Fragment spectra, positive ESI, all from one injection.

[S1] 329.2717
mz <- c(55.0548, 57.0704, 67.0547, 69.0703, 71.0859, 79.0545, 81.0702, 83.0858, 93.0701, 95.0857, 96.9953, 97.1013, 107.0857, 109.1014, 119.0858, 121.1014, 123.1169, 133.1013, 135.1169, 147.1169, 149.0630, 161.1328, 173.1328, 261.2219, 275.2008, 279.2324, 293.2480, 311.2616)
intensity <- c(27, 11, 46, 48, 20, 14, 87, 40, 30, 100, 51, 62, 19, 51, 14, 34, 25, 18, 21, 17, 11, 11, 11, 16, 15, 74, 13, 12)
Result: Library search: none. Formula: undetermined. Mass differences fit H2O to 311.2616. Small ions: 123.1169 C9H15+, 119.0858 C9H11+, 109.1014 C8H13+, 107.0857 C8H11+, 97.1013 C7H13+, 95.0857 C7H11+, 93.0701 C7H9+, 83.0858 C6H11+, 81.0702 C6H9+, 79.0545 C6H7+, 71.0859 C5H11+, 69.0703 C5H9+, 67.0547 C5H7+, 57.0704 C4H9+, 55.0548 C4H7+. Retention 11.0 min.

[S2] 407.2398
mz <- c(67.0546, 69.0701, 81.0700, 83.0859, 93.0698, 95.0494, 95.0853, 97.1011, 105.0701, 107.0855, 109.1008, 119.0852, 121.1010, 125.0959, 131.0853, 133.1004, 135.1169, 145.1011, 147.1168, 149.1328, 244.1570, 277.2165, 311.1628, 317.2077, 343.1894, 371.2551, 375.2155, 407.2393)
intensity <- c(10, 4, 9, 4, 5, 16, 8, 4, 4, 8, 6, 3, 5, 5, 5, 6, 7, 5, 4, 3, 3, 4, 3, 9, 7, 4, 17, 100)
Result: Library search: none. Formula: undetermined. Small ions: 149.1328 C11H17+, 147.1168 C11H15+, 145.1011 C11H13+, 131.0853 C10H11+, 119.0852 C9H11+, 109.1008 C8H13+, 107.0855 C8H11+, 105.0701 C8H9+, 97.1011 C7H13+, 95.0853 C7H11+, 95.0494 C6H7O+, 93.0698 C7H9+, 83.0859 C6H11+, 81.0700 C6H9+, 69.0701 C5H9+, 67.0546 C5H7+. Retention 10.7 min.

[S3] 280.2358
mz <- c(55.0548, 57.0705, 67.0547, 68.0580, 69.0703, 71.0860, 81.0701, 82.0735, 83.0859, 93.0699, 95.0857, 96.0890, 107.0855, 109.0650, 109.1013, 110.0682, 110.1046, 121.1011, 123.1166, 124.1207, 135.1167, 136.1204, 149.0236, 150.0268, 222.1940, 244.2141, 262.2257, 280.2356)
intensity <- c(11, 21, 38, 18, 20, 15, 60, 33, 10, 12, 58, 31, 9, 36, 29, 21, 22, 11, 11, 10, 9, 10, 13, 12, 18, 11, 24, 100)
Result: The ion is C18H31O2+. What was isolated is the M+1 isotope of that ion. Retention 11.3 min.

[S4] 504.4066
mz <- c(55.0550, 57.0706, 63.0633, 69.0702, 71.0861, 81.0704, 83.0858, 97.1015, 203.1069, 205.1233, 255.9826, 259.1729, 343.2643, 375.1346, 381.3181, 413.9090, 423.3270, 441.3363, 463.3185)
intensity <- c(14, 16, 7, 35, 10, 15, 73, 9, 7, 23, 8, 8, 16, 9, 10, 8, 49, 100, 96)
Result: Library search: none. Formula: undetermined. Small ions: 97.1015 C7H13+, 83.0858 C6H11+, 81.0704 C6H9+, 71.0861 C5H11+, 69.0702 C5H9+. Retention 11.8 min.

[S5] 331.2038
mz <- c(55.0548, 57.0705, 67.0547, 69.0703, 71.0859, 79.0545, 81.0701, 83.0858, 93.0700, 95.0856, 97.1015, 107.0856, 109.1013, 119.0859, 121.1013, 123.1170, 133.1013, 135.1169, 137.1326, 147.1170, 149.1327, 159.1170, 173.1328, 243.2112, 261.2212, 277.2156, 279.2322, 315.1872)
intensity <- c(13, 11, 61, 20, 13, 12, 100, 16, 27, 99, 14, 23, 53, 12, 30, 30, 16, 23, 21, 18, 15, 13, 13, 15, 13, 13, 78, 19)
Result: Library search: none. Tentative formulas, best first: C19H32KO2+ 0.10. Small ions: 173.1328 C13H17+, 159.1170 C12H15+, 149.1327 C11H17+, 147.1170 C11H15+, 137.1326 C10H17+, 123.1170 C9H15+, 119.0859 C9H11+, 109.1013 C8H13+, 107.0856 C8H11+, 97.1015 C7H13+, 95.0856 C7H11+, 93.0700 C7H9+, 83.0858 C6H11+, 81.0701 C6H9+, 79.0545 C6H7+, 71.0859 C5H11+, 69.0703 C5H9+, 67.0547 C5H7+, 57.0705 C4H9+, 55.0548 C4H7+. Retention 11.2 min.

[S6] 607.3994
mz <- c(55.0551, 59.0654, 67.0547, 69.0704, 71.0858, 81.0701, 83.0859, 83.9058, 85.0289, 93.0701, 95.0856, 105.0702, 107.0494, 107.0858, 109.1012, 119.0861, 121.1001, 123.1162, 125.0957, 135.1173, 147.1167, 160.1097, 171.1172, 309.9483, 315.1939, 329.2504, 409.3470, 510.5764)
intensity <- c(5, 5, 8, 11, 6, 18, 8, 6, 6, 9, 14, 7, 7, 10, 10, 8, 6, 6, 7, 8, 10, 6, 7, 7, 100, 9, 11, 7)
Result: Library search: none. Formula: undetermined. Small ions: 171.1172 C13H15+, 147.1167 C11H15+, 119.0861 C9H11+, 109.1012 C8H13+, 107.0858 C8H11+, 107.0494 C7H7O+, 105.0702 C8H9+, 95.0856 C7H11+, 93.0701 C7H9+, 85.0289 C4H5O2+, 83.0859 C6H11+, 81.0701 C6H9+, 71.0858 C5H11+, 69.0704 C5H9+, 67.0547 C5H7+. Retention 11.0 min.

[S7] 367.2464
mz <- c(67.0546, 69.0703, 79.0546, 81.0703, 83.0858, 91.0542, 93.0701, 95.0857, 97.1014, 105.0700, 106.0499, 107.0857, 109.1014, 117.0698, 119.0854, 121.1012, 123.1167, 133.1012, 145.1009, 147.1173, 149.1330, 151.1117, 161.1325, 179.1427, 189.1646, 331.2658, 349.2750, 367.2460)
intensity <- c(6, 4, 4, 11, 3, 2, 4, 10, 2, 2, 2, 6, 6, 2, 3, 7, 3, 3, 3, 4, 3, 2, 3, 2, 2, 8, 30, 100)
assignment <- c("C5H7+", "C5H9+", "C6H7+", "C6H9+", "C6H11+", "C7H7+", "C7H9+", "C7H11+", "C7H13+", "C8H9+", NA, "C8H11+", "C8H13+", "C9H9+", "C9H11+", NA, "C9H15+", NA, "C11H13+", "C11H15+", "C11H17+", "C10H15O+", "C12H17+", "C12H19O+ loss of C7H17NaO4", "C14H21+ loss of C5H15NaO5", NA, NA, "C19H36NaO5+ (precursor)")
Result: Tentative composition C19H36NaO5+. Another ion of the same compound would help confirm this. Retention 11.1 min.

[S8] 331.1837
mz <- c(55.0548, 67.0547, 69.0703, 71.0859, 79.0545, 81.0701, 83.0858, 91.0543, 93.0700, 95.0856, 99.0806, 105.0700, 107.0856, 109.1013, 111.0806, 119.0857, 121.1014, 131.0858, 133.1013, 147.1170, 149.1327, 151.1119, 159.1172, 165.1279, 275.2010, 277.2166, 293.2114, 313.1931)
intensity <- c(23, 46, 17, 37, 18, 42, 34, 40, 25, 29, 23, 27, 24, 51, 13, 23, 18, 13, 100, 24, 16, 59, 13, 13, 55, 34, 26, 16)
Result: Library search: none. Formula: undetermined. Small ions: 165.1279 C11H17O+, 159.1172 C12H15+, 151.1119 C10H15O+, 149.1327 C11H17+, 147.1170 C11H15+, 131.0858 C10H11+, 119.0857 C9H11+, 111.0806 C7H11O+, 109.1013 C8H13+, 107.0856 C8H11+, 105.0700 C8H9+, 99.0806 C6H11O+, 95.0856 C7H11+, 93.0700 C7H9+, 91.0543 C7H7+, 83.0858 C6H11+, 81.0701 C6H9+, 79.0545 C6H7+, 71.0859 C5H11+, 69.0703 C5H9+, 67.0547 C5H7+, 55.0548 C4H7+. Often a marker: 91.0543 (benzyl or tropylium); isomers are possible. Retention 10.6 min.

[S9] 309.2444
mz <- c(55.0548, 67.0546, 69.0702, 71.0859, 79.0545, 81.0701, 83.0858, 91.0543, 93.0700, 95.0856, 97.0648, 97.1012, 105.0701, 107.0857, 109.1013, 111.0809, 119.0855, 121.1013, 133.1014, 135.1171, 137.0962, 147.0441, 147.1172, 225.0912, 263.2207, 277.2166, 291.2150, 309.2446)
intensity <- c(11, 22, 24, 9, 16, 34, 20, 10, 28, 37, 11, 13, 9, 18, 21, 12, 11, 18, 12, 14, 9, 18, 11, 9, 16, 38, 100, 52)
assignment <- c("C4H7+", "C5H7+", "C5H9+", "C5H11+", "C6H7+", "C6H9+", "C6H11+", "C7H7+", "C7H9+", "C7H11+", "C6H9O+", "C7H13+", "C8H9+", "C8H11+", "C8H13+", "C7H11O+ loss of C12H22O2", "C9H11+ loss of C10H22O3", NA, NA, NA, "C9H13O+ loss of C10H20O2", NA, "C11H15+ loss of C8H18O3", NA, NA, "C18H29O2+ loss of CH4O", NA, "C19H33O3+ (precursor)")
Result: The ion is C19H33O3+. Retention 11.3 min.

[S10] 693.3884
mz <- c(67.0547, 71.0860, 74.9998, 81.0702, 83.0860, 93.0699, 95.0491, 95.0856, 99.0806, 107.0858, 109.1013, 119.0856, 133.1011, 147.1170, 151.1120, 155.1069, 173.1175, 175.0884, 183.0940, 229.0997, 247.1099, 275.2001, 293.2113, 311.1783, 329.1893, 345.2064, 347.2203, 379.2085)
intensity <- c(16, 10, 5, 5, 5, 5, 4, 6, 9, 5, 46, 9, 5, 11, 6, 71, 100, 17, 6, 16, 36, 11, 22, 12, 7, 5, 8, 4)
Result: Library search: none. Formula: undetermined. Small ions: 173.1175 C9H17O3+, 155.1069 C9H15O2+, 151.1120 C10H15O+, 147.1170 C11H15+, 119.0856 C9H11+, 109.1013 C8H13+, 99.0806 C6H11O+, 95.0856 C7H11+, 83.0860 C6H11+, 81.0702 C6H9+, 71.0860 C5H11+, 67.0547 C5H7+. Retention 10.6 min.

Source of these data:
Acquired on: Q Exactive
Extract: methanol-water 1:1
Method: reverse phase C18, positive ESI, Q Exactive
Material: Pickles
Title: Burger ingredients common human diet
Keywords: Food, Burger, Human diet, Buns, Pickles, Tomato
